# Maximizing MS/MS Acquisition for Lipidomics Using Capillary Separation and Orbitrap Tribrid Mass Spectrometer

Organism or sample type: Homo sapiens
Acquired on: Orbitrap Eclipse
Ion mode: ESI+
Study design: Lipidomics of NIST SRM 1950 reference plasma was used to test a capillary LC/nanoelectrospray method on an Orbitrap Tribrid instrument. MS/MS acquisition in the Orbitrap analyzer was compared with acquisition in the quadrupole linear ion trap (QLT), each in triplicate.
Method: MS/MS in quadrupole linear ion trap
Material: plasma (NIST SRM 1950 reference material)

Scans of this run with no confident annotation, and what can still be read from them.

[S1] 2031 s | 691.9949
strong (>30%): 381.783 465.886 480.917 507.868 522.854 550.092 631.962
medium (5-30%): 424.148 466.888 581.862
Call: Reads as inorganic or metal-containing ion.

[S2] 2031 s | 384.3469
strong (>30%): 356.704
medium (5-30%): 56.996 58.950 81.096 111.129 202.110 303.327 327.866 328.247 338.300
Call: Tentative composition C23H46NO3+. Some main peaks are unassigned, so the spectrum may be mixed.

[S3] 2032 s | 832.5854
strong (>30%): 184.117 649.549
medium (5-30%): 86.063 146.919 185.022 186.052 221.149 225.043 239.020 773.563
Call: Tentative composition C48H83NO8P+. A better scan would help confirm this. Some main peaks are unassigned, so the spectrum may be mixed.

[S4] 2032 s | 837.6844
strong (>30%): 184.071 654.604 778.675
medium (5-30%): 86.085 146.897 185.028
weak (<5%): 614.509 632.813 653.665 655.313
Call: Ion C49H94N2O6P+, likely [M+H]+ of C49H93N2O6P; structure open.

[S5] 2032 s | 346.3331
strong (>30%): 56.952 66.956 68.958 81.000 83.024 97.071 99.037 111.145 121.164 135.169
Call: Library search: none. No confident formula.

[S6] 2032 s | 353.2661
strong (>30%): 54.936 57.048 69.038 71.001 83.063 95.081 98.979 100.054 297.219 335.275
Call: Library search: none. No confident formula.

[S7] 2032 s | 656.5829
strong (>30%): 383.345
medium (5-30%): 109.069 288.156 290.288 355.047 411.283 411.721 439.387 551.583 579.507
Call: Tentative composition C39H78NO6+.

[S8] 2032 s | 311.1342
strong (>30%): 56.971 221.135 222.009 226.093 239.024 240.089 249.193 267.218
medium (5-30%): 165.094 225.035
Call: Reads as siloxane background ion. A better scan would help confirm this.
